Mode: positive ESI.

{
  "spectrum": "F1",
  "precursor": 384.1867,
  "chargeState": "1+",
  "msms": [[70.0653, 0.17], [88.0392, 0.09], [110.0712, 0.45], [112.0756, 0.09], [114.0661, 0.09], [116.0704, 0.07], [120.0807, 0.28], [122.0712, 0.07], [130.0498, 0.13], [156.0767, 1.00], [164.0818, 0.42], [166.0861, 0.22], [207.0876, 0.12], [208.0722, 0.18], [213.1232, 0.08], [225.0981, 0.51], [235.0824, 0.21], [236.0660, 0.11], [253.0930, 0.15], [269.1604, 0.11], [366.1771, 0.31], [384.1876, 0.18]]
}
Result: Neutral losses: H2O to 366.1771. Tentatively CC(C)CC(NC(=O)C(Cc1cnc[nH]1)NC(=O)C(N)CC(=O)O)C(=O)O or a related isomer (C16H25N5O6, [M+H]+). Estimated probability 0.51. It comes off at 0.5 min.

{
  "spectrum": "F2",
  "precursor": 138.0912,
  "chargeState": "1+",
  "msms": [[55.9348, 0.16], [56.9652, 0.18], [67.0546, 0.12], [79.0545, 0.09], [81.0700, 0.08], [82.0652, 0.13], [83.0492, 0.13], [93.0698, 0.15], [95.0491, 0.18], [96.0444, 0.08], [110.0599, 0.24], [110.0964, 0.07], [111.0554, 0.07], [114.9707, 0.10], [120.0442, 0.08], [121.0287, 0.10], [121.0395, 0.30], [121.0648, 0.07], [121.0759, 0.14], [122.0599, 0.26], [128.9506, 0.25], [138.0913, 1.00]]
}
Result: Neutral losses: CO to 110.0964, C2H4 to 110.0599, C3H6 to 96.0444, CH3NO to 93.0698. The ion is C8H12NO+. Estimated probability 0.95. It comes off at 0.1 min.

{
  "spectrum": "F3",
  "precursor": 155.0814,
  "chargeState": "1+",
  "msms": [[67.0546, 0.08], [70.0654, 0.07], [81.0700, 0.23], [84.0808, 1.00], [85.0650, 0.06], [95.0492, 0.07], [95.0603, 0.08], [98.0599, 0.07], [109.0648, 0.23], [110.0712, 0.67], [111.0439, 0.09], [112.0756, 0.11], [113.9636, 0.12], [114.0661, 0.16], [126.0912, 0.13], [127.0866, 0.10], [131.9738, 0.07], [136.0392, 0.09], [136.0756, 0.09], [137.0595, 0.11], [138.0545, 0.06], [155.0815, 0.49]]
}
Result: Neutral losses: CO to 127.0866, HNCO to 112.0756. Likely formula C7H10N2O2 ([M+H]+, ion C7H11N2O2+). It comes off at 0.8 min.

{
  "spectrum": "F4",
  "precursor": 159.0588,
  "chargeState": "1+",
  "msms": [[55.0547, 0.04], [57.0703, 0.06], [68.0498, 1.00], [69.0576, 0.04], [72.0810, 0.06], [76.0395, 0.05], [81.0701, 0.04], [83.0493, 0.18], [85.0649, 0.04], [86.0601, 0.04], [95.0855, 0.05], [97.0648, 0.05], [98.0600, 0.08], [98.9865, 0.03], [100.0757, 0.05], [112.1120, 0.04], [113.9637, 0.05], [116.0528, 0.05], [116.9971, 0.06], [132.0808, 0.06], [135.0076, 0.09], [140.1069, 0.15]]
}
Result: Low-mass fragments fit 100.0757 C5H10NO+, 98.0600 C5H8NO+, 95.0855 C7H11+, 83.0493 C5H7O+, 72.0810 C4H10N+, 68.0498 C4H6N+, 57.0703 C4H9+. Formula candidates: C6H11N2OS+, score 0.25. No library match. It comes off at 1.0 min.

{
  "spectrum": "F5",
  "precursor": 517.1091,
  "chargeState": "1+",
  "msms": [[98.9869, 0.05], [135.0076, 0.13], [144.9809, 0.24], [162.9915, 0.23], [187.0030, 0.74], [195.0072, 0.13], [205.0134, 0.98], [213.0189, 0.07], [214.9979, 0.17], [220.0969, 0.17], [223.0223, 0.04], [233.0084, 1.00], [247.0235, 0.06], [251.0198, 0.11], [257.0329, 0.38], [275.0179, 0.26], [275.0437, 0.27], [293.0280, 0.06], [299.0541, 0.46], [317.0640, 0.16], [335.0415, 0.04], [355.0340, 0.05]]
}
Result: Formula candidates: C15H27N4O12P2+, score 0.37. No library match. It comes off at 1.0 min.

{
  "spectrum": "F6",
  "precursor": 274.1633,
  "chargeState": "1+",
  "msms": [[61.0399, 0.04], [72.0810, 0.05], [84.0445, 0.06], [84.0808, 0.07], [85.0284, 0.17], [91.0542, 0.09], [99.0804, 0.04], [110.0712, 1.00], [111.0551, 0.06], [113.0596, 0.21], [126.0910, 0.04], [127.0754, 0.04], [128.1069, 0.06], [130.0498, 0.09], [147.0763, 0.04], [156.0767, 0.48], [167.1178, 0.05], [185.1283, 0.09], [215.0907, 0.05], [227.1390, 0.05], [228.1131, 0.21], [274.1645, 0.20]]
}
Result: Peaks explained: 130.0498 C5H8NO3+, 128.1069 C7H14NO+, 113.0596 C6H9O2+, 91.0542 C7H7+, 85.0284 C4H5O2+, 84.0808 C5H10N+. Ion formula probably C13H24NO5+. It comes off at 0.6 min.

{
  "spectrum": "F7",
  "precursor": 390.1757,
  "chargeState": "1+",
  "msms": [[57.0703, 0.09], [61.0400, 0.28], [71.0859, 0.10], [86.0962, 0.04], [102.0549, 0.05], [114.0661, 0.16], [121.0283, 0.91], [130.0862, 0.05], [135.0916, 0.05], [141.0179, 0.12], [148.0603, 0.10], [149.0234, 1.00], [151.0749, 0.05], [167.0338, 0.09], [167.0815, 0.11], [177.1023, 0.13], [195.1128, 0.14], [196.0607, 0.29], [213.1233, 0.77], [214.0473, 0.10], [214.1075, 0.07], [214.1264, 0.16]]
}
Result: Ion formula probably C18H24N5O5+. A better scan would help confirm this. Estimated probability 0.59. It comes off at 0.8 min.
Ranked candidates for C18H23N5O5 [M+H]+: 40% NC(Cc1cnc[nH]1)C(=O)NC(CO)C(=O)NC(Cc1ccccc1)C(=O)O; 60% not listed

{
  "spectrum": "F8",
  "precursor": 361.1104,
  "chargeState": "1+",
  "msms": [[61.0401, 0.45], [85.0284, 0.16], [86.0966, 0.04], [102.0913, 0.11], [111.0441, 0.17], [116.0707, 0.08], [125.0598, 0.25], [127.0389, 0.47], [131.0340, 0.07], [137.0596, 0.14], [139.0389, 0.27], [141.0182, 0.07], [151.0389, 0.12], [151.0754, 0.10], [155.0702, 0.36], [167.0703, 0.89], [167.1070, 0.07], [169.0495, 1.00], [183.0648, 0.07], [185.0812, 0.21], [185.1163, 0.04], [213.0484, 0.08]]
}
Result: Ion formula probably C15H21O10+. A better scan would help confirm this. Estimated probability 0.50. It comes off at 1.0 min.

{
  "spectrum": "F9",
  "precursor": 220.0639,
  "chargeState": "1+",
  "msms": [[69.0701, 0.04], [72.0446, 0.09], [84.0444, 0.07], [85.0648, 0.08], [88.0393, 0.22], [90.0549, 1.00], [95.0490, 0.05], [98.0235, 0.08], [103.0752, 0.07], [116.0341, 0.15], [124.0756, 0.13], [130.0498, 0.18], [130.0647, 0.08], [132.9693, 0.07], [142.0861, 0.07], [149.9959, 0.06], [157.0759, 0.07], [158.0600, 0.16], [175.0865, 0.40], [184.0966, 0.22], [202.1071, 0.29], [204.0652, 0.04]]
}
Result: Likely formula C8H13NO4S ([M+H]+, ion C8H14NO4S+). Class: Carboxylic acids and derivatives. A better scan would help confirm this. Estimated probability 0.86. It comes off at 0.5 min.
Ranked candidates for C8H13NO4S [M+H]+: 15% N-acetyl-S-(1Z)-propenyl-cysteine-sulfoxide, CC=CS(=O)CC(NC(C)=O)C(=O)O; 85% not listed

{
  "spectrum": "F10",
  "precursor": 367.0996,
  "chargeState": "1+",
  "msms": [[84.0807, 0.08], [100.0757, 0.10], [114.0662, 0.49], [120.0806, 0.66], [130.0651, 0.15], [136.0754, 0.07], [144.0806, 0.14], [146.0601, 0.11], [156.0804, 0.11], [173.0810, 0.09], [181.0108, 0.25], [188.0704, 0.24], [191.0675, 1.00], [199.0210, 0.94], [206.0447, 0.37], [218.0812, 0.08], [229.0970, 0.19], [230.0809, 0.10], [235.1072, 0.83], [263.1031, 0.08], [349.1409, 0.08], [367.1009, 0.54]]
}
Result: Neutral losses: C6H8O6 to 191.0675. Low-mass fragments fit 156.0804 C11H10N+, 144.0806 C10H10N+, 136.0754 C8H10NO+, 130.0651 C9H8N+, 120.0806 C8H10N+, 114.0662 C4H8N3O+, 100.0757 C5H10NO+, 84.0807 C5H10N+. Formula: undetermined. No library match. It comes off at 0.7 min.

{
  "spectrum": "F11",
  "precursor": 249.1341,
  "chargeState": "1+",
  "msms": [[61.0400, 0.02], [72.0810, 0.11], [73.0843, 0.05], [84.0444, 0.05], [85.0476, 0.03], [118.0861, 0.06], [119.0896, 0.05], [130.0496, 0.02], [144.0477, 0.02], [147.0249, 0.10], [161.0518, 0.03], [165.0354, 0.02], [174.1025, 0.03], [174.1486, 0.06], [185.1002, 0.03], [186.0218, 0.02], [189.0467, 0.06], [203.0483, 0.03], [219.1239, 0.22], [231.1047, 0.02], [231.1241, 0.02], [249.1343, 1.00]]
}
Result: Neutral losses: CH2O to 219.1239, C2H5NO2 to 174.1025. Main product ions: 231.1241 C12H15N4O+, 219.1239 C11H15N4O+, 174.1025 C10H12N3+, 118.0861 C5H12NO2+, 84.0444 C4H6NO+, 72.0810 C4H10N+. Ion formula probably C12H17N4O2+. Estimated probability 0.68. It comes off at 0.4 min.

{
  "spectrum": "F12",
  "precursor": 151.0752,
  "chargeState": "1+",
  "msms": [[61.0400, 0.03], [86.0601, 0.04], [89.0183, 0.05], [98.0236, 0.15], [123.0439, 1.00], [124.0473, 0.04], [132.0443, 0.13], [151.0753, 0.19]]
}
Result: Neutral losses: C2H4 to 123.0439. Ion formula probably C9H11O2+. The call may need more than this one scan. Estimated probability 0.82. It comes off at 0.8 min.

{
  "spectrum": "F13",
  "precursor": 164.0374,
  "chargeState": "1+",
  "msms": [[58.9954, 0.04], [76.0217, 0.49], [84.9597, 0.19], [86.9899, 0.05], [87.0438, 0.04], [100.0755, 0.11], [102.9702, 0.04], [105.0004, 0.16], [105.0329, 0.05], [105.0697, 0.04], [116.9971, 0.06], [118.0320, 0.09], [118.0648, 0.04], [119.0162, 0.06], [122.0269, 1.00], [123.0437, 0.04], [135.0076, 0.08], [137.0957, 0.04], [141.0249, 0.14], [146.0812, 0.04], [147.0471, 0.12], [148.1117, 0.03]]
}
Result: Neutral losses: C2H2O to 122.0269. Fragment formulas: 122.0269 C3H8NO2S+, 76.0217 C2H6NS+. Likely N-acetyl-l-cysteine, CC(=O)NC(CS)C(=O)O or a close isomer (C5H9NO3S, [M+H]+). Estimated probability 0.71. It comes off at 0.7 min.
Ranked candidates for C5H9NO3S [M+H]+: 42% N-acetyl-l-cysteine, CC(=O)NC(CS)C(=O)O; 58% not listed

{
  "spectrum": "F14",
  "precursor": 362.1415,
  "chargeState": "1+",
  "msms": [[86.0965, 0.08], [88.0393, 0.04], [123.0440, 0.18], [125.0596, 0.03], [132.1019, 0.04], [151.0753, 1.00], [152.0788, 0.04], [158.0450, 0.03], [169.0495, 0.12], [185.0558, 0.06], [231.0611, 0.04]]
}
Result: Low-mass fragments fit 123.0440 C7H7O2+, 86.0965 C5H12N+. Formula: undetermined. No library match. It comes off at 0.7 min.

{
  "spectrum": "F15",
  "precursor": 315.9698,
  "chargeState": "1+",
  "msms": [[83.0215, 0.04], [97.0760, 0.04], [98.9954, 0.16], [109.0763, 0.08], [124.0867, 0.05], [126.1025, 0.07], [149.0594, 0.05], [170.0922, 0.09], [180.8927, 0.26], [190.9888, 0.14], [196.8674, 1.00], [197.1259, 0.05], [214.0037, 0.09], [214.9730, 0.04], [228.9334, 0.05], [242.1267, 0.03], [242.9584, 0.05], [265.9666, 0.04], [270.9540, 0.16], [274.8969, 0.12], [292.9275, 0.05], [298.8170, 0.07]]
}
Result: Likely inorganic or metal-containing ion. Estimated probability 0.80. It comes off at 0.2 min.

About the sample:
Organism: Homo sapiens
MS platform: Q Exactive
Material: urine
Method: C18 RP-UHPLC, positive mode, Q Exactive
Data set: IIN - Seed Urine Data
Tags: Urine, Diabetes, Human
Accession: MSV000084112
